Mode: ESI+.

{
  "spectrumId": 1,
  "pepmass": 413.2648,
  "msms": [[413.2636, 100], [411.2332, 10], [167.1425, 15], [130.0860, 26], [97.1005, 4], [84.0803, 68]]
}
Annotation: Best ion formula, uncertain: C21H37N2O6+. tR 428 s.
Annotated peaks: 84.0803 C5H10N+; 97.1005 C7H13+; 130.0860 C6H12NO2+; 167.1425 C11H19O+; 413.2636 precursor

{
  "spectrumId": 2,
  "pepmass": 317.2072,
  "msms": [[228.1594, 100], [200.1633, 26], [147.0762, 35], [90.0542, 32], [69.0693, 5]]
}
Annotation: Likely formula C15H28N2O5 ([M+H]+, ion C15H29N2O5+). Class: Carboxylic acids and derivatives. tR 423 s.
Annotated peaks: 69.0693 C5H9+; 90.0542 C3H8NO2+; 147.0762 C5H11N2O3+; 228.1594 C12H22NO3+ (loss of C3H7NO2)

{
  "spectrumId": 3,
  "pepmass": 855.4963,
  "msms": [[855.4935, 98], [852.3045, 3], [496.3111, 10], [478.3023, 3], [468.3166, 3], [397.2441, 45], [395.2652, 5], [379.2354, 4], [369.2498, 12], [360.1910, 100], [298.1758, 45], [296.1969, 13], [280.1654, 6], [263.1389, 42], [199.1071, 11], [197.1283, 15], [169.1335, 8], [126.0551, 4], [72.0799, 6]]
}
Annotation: [M+H]+ of C43H66N8O10; a weak lead is CC(C)C(NC(=O)C(NC(=O)C1CCCN1C(=O)C(N)C(C)O)C(C)C)C(=O)NC(C(=O)N1CCCC1C(=O)N1CCCC1C(=O)NC(Cc1ccccc1)C(=O)O)C(C)C or something close to it. Class: Polypeptides. tR 365 s.
Annotated peaks: 72.0799 C4H10N+; 169.1335 C9H17N2O+; 197.1283 C10H17N2O2+; 199.1071 C9H15N2O3+; 263.1389 C14H19N2O3+; 280.1654 C14H22N3O3+; 296.1969 C15H26N3O3+; 298.1758 C14H24N3O4+; 360.1910 C19H26N3O4+; 369.2498 C18H33N4O4+; 395.2652 C20H35N4O4+; 496.3111 C23H46NO10+; 855.4935 precursor
Candidates for C43H66N8O10 [M+H]+, with the chance of each: CC(C)C(NC(=O)C(NC(=O)C1CCCN1C(=O)C(N)C(C)O)C(C)C)C(=O)NC(C(=O)N1CCCC1C(=O)N1CCCC1C(=O)NC(Cc1ccccc1)C(=O)O)C(C)C: 63%; none of these: 37%

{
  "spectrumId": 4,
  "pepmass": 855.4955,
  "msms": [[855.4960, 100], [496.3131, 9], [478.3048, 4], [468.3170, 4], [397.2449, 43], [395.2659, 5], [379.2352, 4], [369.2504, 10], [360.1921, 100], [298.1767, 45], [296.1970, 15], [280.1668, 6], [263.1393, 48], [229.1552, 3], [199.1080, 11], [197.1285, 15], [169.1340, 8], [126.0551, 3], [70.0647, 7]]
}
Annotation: [M+H]+ of C43H66N8O10; a weak lead is CC(C)C(NC(=O)C(NC(=O)C1CCCN1C(=O)C(N)C(C)O)C(C)C)C(=O)NC(C(=O)N1CCCC1C(=O)N1CCCC1C(=O)NC(Cc1ccccc1)C(=O)O)C(C)C or something close to it. Class: Polypeptides. tR 380 s.
Annotated peaks: 70.0647 C4H8N+; 169.1340 C9H17N2O+; 197.1285 C10H17N2O2+; 199.1080 C9H15N2O3+; 263.1393 C14H19N2O3+; 296.1970 C15H26N3O3+; 379.2352 C20H27N8+; 855.4960 precursor
Candidates for C43H66N8O10 [M+H]+, with the chance of each: CC(C)C(NC(=O)C(NC(=O)C1CCCN1C(=O)C(N)C(C)O)C(C)C)C(=O)NC(C(=O)N1CCCC1C(=O)N1CCCC1C(=O)NC(Cc1ccccc1)C(=O)O)C(C)C: 63%; none of these: 37%

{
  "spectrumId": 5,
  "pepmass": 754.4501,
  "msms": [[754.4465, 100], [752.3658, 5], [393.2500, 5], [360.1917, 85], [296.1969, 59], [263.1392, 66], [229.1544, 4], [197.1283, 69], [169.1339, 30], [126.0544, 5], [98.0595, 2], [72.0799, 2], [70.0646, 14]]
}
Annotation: Likely formula C39H59N7O8 ([M+H]+, ion C39H60N7O8+). Class: Polypeptides. tR 367 s.
Annotated peaks: 70.0646 C4H8N+; 126.0544 C6H8NO2+; 169.1339 C9H17N2O+; 197.1283 C10H17N2O2+; 229.1544 C11H21N2O3+; 263.1392 C14H19N2O3+; 296.1969 C15H26N3O3+; 360.1917 C19H26N3O4+; 393.2500 C20H33N4O4+; 754.4465 precursor
Candidates for C39H59N7O8 [M+H]+, with the chance of each: CC(C)C(N)C(=O)N1CCCC1C(=O)NC(C(=O)NC(C(=O)N1CCCC1C(=O)N1CCCC1C(=O)NC(Cc1ccccc1)C(=O)O)C(C)C)C(C)C (in silico): 12%; none of these: 88%

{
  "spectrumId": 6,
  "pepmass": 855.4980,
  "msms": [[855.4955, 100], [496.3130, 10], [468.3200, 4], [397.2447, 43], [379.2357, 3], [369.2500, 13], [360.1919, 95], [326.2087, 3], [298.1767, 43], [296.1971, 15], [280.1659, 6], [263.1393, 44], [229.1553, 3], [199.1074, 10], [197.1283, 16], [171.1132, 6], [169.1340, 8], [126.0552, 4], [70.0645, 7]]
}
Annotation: [M+H]+ of C43H66N8O10; a weak lead is CC(C)C(NC(=O)C(NC(=O)C1CCCN1C(=O)C(N)C(C)O)C(C)C)C(=O)NC(C(=O)N1CCCC1C(=O)N1CCCC1C(=O)NC(Cc1ccccc1)C(=O)O)C(C)C or something close to it. tR 381 s.
Annotated peaks: 70.0645 C4H8N+; 126.0552 C6H8NO2+; 169.1340 C9H17N2O+; 171.1132 C8H15N2O2+; 197.1283 C10H17N2O2+; 199.1074 C9H15N2O3+; 263.1393 C14H19N2O3+; 280.1659 C14H22N3O3+; 296.1971 C15H26N3O3+; 360.1919 C19H26N3O4+; 397.2447 C19H33N4O5+; 855.4955 precursor
Candidates for C43H66N8O10 [M+H]+, with the chance of each: CC(C)C(NC(=O)C(NC(=O)C1CCCN1C(=O)C(N)C(C)O)C(C)C)C(=O)NC(C(=O)N1CCCC1C(=O)N1CCCC1C(=O)NC(Cc1ccccc1)C(=O)O)C(C)C: 63%; none of these: 37%

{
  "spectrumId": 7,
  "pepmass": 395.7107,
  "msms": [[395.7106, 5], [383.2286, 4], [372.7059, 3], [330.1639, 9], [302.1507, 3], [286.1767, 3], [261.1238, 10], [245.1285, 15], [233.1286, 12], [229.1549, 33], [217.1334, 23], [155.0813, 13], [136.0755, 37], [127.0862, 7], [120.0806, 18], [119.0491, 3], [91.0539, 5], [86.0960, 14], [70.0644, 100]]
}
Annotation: Fragments with one fitting formula: 155.0813 C7H11N2O2+, 136.0755 C8H10NO+, 127.0862 C6H11N2O+, 120.0806 C8H10N+, 86.0960 C5H12N+. Possible markers: 136.0755 (tyrosine immonium), 120.0806 (phenylalanine immonium). tR 369 s.

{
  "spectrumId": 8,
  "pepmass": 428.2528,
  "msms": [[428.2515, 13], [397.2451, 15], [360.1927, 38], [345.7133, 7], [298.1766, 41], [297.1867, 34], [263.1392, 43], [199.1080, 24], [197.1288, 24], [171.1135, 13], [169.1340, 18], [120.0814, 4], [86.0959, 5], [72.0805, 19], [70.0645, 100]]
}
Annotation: Fragments with one fitting formula: 169.1340 C9H17N2O+, 72.0805 C4H10N+. tR 380 s.

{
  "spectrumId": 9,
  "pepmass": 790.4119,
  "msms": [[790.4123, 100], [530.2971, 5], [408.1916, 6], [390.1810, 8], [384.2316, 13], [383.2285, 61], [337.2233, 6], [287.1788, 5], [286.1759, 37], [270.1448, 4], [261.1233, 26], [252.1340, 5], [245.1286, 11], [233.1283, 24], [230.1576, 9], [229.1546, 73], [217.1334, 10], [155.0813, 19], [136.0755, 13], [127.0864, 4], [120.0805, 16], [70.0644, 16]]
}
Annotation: Likely CCC(C)C(NC(=O)C1CCCN1C(=O)CNC(=O)C1CCCN1C(=O)C(Cc1ccccc1)NC(=O)C1CCCN1C(=O)C(N)Cc1ccc(O)cc1)C(=O)O or a close isomer (C41H55N7O9, [M+H]+). tR 367 s.
Annotated peaks: 70.0644 C4H8N+; 120.0805 C8H10N+; 127.0864 C6H11N2O+; 136.0755 C8H10NO+; 155.0813 C7H11N2O2+; 217.1334 C13H17N2O+; 229.1546 C11H21N2O3+; 233.1283 C13H17N2O2+; 245.1286 C14H17N2O2+; 252.1340 C12H18N3O3+; 261.1233 C14H17N2O3+; 270.1448 C12H20N3O4+; 286.1759 C13H24N3O4+; 337.2233 C17H29N4O3+; 390.1810 C23H24N3O3+; 408.1916 C23H26N3O4+; 530.2971 C27H40N5O6+; 790.4123 precursor
Candidates for C41H55N7O9 [M+H]+, with the chance of each: CCC(C)C(NC(=O)C1CCCN1C(=O)CNC(=O)C1CCCN1C(=O)C(Cc1ccccc1)NC(=O)C1CCCN1C(=O)C(N)Cc1ccc(O)cc1)C(=O)O: 73%; none of these: 27%

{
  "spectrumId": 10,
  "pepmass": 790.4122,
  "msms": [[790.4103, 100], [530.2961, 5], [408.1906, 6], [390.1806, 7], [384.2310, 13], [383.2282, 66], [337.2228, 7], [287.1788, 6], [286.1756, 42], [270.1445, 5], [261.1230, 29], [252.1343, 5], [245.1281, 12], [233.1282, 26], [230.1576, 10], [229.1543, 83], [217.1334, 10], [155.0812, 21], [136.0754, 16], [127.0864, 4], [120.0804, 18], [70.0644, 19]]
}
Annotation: Likely CCC(C)C(NC(=O)C1CCCN1C(=O)CNC(=O)C1CCCN1C(=O)C(Cc1ccccc1)NC(=O)C1CCCN1C(=O)C(N)Cc1ccc(O)cc1)C(=O)O or a close isomer (C41H55N7O9, [M+H]+). tR 366 s.
Annotated peaks: 70.0644 C4H8N+; 120.0804 C8H10N+; 127.0864 C6H11N2O+; 136.0754 C8H10NO+; 155.0812 C7H11N2O2+; 217.1334 C13H17N2O+; 229.1543 C11H21N2O3+; 233.1282 C13H17N2O2+; 245.1281 C14H17N2O2+; 252.1343 C12H18N3O3+; 261.1230 C14H17N2O3+; 270.1445 C12H20N3O4+; 286.1756 C13H24N3O4+; 390.1806 C23H24N3O3+; 530.2961 C27H40N5O6+; 790.4103 precursor
Candidates for C41H55N7O9 [M+H]+, with the chance of each: CCC(C)C(NC(=O)C1CCCN1C(=O)CNC(=O)C1CCCN1C(=O)C(Cc1ccccc1)NC(=O)C1CCCN1C(=O)C(N)Cc1ccc(O)cc1)C(=O)O: 73%; none of these: 27%

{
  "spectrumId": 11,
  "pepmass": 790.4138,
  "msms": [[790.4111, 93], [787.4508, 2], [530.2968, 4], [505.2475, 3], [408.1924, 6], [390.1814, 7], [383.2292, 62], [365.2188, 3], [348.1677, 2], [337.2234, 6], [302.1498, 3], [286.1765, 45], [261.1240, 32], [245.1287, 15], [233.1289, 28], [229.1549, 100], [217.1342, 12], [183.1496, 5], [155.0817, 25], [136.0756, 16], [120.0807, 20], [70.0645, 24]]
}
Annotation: Likely CCC(C)C(NC(=O)C1CCCN1C(=O)CNC(=O)C1CCCN1C(=O)C(Cc1ccccc1)NC(=O)C1CCCN1C(=O)C(N)Cc1ccc(O)cc1)C(=O)O or a close isomer (C41H55N7O9, [M+H]+). tR 382 s.
Annotated peaks: 70.0645 C4H8N+; 120.0807 C8H10N+; 136.0756 C8H10NO+; 155.0817 C7H11N2O2+; 183.1496 C10H19N2O+; 217.1342 C13H17N2O+; 229.1549 C11H21N2O3+; 233.1289 C13H17N2O2+; 245.1287 C14H17N2O2+; 261.1240 C14H17N2O3+; 337.2234 C17H29N4O3+; 383.2292 C18H31N4O5+; 390.1814 C23H24N3O3+; 530.2968 C27H40N5O6+; 790.4111 precursor
Candidates for C41H55N7O9 [M+H]+, with the chance of each: CCC(C)C(NC(=O)C1CCCN1C(=O)CNC(=O)C1CCCN1C(=O)C(Cc1ccccc1)NC(=O)C1CCCN1C(=O)C(N)Cc1ccc(O)cc1)C(=O)O: 72%; none of these: 28%

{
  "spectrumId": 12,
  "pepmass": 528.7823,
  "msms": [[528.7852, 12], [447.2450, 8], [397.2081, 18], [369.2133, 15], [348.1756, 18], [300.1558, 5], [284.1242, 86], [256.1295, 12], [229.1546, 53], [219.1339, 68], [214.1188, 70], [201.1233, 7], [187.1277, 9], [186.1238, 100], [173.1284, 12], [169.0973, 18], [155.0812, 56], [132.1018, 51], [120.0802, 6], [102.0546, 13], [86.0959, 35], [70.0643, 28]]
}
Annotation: Fragments with one fitting formula: 173.1284 C8H17N2O2+, 169.0973 C8H13N2O2+, 155.0812 C7H11N2O2+, 132.1018 C6H14NO2+, 102.0546 C4H8NO2+. tR 357 s.

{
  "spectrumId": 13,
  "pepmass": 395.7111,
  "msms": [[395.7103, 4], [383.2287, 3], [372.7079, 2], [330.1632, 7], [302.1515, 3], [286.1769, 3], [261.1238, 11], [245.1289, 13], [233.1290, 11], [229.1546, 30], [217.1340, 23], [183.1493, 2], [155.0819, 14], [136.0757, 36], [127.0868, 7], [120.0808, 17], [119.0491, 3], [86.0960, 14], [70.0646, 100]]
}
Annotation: Fragments with one fitting formula: 155.0819 C7H11N2O2+, 136.0757 C8H10NO+, 127.0868 C6H11N2O+, 120.0808 C8H10N+, 86.0960 C5H12N+. Possible markers: 136.0757 (tyrosine immonium), 120.0808 (phenylalanine immonium). tR 370 s.

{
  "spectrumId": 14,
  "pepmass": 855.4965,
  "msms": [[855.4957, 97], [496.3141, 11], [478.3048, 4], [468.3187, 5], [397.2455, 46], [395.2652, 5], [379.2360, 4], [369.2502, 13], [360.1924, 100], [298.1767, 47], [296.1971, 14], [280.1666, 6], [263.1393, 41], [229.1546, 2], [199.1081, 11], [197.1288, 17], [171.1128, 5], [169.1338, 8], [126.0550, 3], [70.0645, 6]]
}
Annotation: [M+H]+ of C43H66N8O10; a weak lead is CC(C)C(NC(=O)C(NC(=O)C1CCCN1C(=O)C(N)C(C)O)C(C)C)C(=O)NC(C(=O)N1CCCC1C(=O)N1CCCC1C(=O)NC(Cc1ccccc1)C(=O)O)C(C)C or something close to it. Class: Polypeptides. tR 378 s.
Annotated peaks: 70.0645 C4H8N+; 169.1338 C9H17N2O+; 171.1128 C8H15N2O2+; 197.1288 C10H17N2O2+; 199.1081 C9H15N2O3+; 263.1393 C14H19N2O3+; 296.1971 C15H26N3O3+; 395.2652 C20H35N4O4+; 468.3187 C23H42N5O5+; 855.4957 precursor
Candidates for C43H66N8O10 [M+H]+, with the chance of each: CC(C)C(NC(=O)C(NC(=O)C1CCCN1C(=O)C(N)C(C)O)C(C)C)C(=O)NC(C(=O)N1CCCC1C(=O)N1CCCC1C(=O)NC(Cc1ccccc1)C(=O)O)C(C)C: 63%; none of these: 37%

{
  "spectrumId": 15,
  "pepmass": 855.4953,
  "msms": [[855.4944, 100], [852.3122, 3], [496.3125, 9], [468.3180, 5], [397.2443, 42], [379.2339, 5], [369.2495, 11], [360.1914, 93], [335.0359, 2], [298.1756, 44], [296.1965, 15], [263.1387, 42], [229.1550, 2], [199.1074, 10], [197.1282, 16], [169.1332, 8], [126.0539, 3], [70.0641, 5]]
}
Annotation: [M+H]+ of C43H66N8O10; a weak lead is CC(C)C(NC(=O)C(NC(=O)C1CCCN1C(=O)C(N)C(C)O)C(C)C)C(=O)NC(C(=O)N1CCCC1C(=O)N1CCCC1C(=O)NC(Cc1ccccc1)C(=O)O)C(C)C or something close to it. tR 363 s.
Annotated peaks: 169.1332 C9H17N2O+; 197.1282 C10H17N2O2+; 199.1074 C9H15N2O3+; 263.1387 C14H19N2O3+; 296.1965 C15H26N3O3+; 298.1756 C14H24N3O4+; 360.1914 C19H26N3O4+; 369.2495 C18H33N4O4+; 379.2339 C19H31N4O4+; 855.4944 precursor
Candidates for C43H66N8O10 [M+H]+, with the chance of each: CC(C)C(NC(=O)C(NC(=O)C1CCCN1C(=O)C(N)C(C)O)C(C)C)C(=O)NC(C(=O)N1CCCC1C(=O)N1CCCC1C(=O)NC(Cc1ccccc1)C(=O)O)C(C)C: 62%; none of these: 38%

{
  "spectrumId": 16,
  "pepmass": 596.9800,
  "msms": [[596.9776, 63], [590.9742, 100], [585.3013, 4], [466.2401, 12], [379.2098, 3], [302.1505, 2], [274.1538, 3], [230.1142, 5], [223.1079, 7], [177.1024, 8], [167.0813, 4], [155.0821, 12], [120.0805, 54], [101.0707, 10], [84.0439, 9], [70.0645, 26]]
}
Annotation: Fragments with one fitting formula: 120.0805 C8H10N+, 101.0707 C4H9N2O+, 84.0439 C4H6NO+. Possible markers: 120.0805 (phenylalanine immonium). tR 360 s.

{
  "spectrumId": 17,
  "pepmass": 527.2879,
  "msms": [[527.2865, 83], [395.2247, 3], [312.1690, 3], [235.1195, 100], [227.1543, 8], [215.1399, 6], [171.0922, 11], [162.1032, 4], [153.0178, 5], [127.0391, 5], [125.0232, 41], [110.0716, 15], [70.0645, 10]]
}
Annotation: Fragments with one fitting formula: 125.0232 C6H5O3+, 110.0716 C5H8N3+. Possible markers: 110.0716 (histidine immonium). tR 396 s.

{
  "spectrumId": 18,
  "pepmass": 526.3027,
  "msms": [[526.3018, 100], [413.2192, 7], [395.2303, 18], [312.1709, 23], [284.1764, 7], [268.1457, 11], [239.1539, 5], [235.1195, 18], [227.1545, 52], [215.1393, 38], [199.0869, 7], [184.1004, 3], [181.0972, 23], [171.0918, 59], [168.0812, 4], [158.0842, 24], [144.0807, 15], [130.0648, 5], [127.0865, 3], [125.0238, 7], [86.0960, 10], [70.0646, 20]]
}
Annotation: Best ion formula, uncertain: C28H40N5O5+. tR 389 s.
Annotated peaks: 70.0646 C4H8N+; 86.0960 C5H12N+; 125.0238 C6H5O3+; 127.0865 C6H11N2O+; 130.0648 C9H8N+; 144.0807 C10H10N+; 158.0842 C10H10N2+•; 168.0812 C12H10N+; 171.0918 C11H11N2+; 181.0972 C9H13N2O2+; 199.0869 C12H11N2O+; 215.1393 C10H19N2O3+; 227.1545 C15H19N2+; 235.1195 C11H15N4O2+; 239.1539 C16H19N2+; 268.1457 C18H20O2+•; 284.1764 C17H22N3O+; 312.1709 C18H22N3O2+; 413.2192 C22H29N4O4+; 526.3018 precursor
Candidates for C28H39N5O5 [M+H]+, with the chance of each: CC(C)CC1NC(C(=O)NCC(=O)N2CCCC2C(=O)NC(C(=O)O)C(C)C)Cc2c[nH]c3cccc1c23 (in silico): 11%; none of these: 89%

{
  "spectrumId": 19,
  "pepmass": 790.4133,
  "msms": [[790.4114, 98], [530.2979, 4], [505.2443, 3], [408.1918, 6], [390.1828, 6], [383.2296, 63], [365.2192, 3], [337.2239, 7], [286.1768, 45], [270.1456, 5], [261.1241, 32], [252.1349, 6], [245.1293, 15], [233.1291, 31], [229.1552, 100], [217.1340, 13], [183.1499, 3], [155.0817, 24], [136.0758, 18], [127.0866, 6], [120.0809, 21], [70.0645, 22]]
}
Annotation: Likely CCC(C)C(NC(=O)C1CCCN1C(=O)CNC(=O)C1CCCN1C(=O)C(Cc1ccccc1)NC(=O)C1CCCN1C(=O)C(N)Cc1ccc(O)cc1)C(=O)O or a close isomer (C41H55N7O9, [M+H]+). tR 381 s.
Annotated peaks: 70.0645 C4H8N+; 120.0809 C8H10N+; 127.0866 C6H11N2O+; 136.0758 C8H10NO+; 155.0817 C7H11N2O2+; 217.1340 C13H17N2O+; 229.1552 C11H21N2O3+; 233.1291 C13H17N2O2+; 245.1293 C14H17N2O2+; 252.1349 C12H18N3O3+; 261.1241 C14H17N2O3+; 337.2239 C17H29N4O3+; 383.2296 C18H31N4O5+; 408.1918 C23H26N3O4+; 790.4114 precursor
Candidates for C41H55N7O9 [M+H]+, with the chance of each: CCC(C)C(NC(=O)C1CCCN1C(=O)CNC(=O)C1CCCN1C(=O)C(Cc1ccccc1)NC(=O)C1CCCN1C(=O)C(N)Cc1ccc(O)cc1)C(=O)O: 73%; none of these: 27%

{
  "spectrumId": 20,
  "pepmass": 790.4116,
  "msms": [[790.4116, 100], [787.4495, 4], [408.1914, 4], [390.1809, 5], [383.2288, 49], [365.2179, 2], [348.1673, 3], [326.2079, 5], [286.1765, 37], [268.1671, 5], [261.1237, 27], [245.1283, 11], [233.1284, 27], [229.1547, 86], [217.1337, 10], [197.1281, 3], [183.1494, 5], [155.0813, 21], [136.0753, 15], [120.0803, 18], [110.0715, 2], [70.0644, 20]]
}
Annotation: Likely CCC(C)C(NC(=O)C1CCCN1C(=O)CNC(=O)C1CCCN1C(=O)C(Cc1ccccc1)NC(=O)C1CCCN1C(=O)C(N)Cc1ccc(O)cc1)C(=O)O or a close isomer (C41H55N7O9, [M+H]+). tR 384 s.
Annotated peaks: 70.0644 C4H8N+; 120.0803 C8H10N+; 136.0753 C8H10NO+; 155.0813 C7H11N2O2+; 183.1494 C10H19N2O+; 217.1337 C13H17N2O+; 229.1547 C11H21N2O3+; 233.1284 C13H17N2O2+; 245.1283 C14H17N2O2+; 261.1237 C14H17N2O3+; 383.2288 C18H31N4O5+; 390.1809 C23H24N3O3+; 408.1914 C23H26N3O4+; 790.4116 precursor
Candidates for C41H55N7O9 [M+H]+, with the chance of each: CCC(C)C(NC(=O)C1CCCN1C(=O)CNC(=O)C1CCCN1C(=O)C(Cc1ccccc1)NC(=O)C1CCCN1C(=O)C(N)Cc1ccc(O)cc1)C(=O)O: 72%; none of these: 28%

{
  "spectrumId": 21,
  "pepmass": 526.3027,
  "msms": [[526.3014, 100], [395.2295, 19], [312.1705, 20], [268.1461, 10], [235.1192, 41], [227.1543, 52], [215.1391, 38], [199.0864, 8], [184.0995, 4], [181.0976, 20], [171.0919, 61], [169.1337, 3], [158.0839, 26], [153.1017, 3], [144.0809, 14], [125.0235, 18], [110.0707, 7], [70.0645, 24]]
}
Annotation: Fragments with one fitting formula: 171.0919 C11H11N2+, 169.1337 C9H17N2O+, 144.0809 C10H10N+, 125.0235 C6H5O3+. Ranked ion formulas (unconfirmed): C28H40N5O5+ 0.18. tR 391 s.

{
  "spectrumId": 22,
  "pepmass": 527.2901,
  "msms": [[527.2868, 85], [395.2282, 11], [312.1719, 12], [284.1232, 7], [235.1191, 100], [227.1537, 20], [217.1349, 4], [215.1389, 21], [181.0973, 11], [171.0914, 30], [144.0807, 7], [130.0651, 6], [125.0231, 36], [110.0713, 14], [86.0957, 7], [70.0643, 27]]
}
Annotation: Fragments with one fitting formula: 171.0914 C11H11N2+, 144.0807 C10H10N+, 130.0651 C9H8N+, 125.0231 C6H5O3+, 110.0713 C5H8N3+. Ranked ion formulas (unconfirmed): C25H43N4O6S+ 0.20. tR 394 s.

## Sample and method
Species: Burkholderia thailandensis
Mass spectrometer: impact II
Preparation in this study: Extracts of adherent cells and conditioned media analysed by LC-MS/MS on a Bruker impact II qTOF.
Sample metadata: strain: E264; material: bacterial culture extract
Title: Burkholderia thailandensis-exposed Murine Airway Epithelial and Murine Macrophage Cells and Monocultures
